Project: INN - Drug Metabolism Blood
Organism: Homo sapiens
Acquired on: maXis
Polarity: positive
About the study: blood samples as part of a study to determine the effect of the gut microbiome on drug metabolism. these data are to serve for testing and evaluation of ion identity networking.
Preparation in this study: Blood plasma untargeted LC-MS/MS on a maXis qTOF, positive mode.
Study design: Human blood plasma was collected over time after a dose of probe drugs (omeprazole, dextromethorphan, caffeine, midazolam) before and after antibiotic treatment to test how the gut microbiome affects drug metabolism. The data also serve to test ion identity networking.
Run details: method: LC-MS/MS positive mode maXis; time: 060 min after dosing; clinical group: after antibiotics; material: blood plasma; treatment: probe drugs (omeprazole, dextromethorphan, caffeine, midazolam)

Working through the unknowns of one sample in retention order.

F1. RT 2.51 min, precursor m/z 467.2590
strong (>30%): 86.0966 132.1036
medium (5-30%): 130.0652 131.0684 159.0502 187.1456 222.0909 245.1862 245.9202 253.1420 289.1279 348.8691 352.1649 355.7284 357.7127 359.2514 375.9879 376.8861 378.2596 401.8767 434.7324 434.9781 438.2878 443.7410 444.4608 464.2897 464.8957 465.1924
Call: Fragments with one fitting formula: 132.1036 C6H14NO2+, 86.0966 C5H12N+. Often a marker: 86.0966 (leucine or isoleucine immonium); isomers are possible. Formula: undetermined. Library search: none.

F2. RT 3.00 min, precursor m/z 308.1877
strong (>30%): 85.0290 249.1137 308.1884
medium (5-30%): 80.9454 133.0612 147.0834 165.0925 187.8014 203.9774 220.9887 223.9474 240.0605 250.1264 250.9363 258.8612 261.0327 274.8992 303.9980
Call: Losses from the precursor: C3H9N to 249.1137. Fragments with one fitting formula: 85.0290 C4H5O2+. Formula: undetermined. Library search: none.

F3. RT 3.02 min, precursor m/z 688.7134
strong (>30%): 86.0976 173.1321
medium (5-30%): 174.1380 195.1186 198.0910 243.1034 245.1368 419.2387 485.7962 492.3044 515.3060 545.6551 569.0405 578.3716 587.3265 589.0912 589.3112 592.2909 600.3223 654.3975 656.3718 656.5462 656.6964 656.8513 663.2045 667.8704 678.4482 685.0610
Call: Fragments with one fitting formula: 86.0976 C5H12N+. Often a marker: 86.0976 (leucine or isoleucine immonium); isomers are possible. Formula: undetermined. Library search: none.

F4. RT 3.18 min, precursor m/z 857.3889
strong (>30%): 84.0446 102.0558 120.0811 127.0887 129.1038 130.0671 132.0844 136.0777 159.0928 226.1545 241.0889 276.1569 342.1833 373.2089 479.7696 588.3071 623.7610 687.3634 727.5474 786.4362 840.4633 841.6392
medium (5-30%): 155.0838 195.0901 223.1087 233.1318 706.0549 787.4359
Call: Fragments with one fitting formula: 129.1038 C6H13N2O+, 102.0558 C4H8NO2+. Formula: undetermined. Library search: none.

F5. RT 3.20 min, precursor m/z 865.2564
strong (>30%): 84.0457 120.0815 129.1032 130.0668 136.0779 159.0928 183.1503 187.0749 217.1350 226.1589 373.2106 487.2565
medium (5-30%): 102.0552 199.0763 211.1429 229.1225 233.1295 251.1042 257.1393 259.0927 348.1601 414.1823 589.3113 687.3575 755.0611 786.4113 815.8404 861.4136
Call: Fragments with one fitting formula: 102.0552 C4H8NO2+, 84.0457 C4H6NO+. Often a marker: 84.0457 (glutamate or glutamine fragment); isomers are possible. Formula: undetermined. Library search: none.

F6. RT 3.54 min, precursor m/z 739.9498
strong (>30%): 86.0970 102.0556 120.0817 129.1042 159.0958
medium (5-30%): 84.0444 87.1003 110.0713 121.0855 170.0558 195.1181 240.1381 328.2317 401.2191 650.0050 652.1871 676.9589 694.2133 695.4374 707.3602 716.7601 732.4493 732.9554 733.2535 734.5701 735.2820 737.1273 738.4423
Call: Fragments with one fitting formula: 102.0556 C4H8NO2+, 86.0970 C5H12N+. Often a marker: 86.0970 (leucine or isoleucine immonium); isomers are possible. Formula: undetermined. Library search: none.

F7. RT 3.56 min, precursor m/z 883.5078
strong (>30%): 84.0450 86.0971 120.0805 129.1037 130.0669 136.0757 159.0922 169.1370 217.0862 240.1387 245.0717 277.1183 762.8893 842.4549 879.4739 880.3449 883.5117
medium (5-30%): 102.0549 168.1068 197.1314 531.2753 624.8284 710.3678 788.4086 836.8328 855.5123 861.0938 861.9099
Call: Losses from the precursor: CO to 855.5123. Fragments with one fitting formula: 102.0549 C4H8NO2+, 86.0971 C5H12N+, 84.0450 C4H6NO+. Often a marker: 86.0971 (leucine or isoleucine immonium), 84.0450 (glutamate or glutamine fragment); isomers are possible. Formula: undetermined. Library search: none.

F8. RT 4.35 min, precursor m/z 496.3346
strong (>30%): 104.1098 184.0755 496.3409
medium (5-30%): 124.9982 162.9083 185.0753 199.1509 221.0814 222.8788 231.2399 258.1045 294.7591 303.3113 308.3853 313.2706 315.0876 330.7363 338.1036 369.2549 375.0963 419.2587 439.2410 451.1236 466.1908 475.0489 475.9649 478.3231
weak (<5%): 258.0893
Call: Best ion formula, uncertain: C24H51NO7P+. Confidence 0.68.
Peaks: 124.9982 C2H6O4P+; 221.0814 C12H13O4+; 313.2706 C19H37O3+; 369.2549 C21H38O3P+; 419.2587 C21H40O6P+; 496.3409 C24H51NO7P+ (precursor)
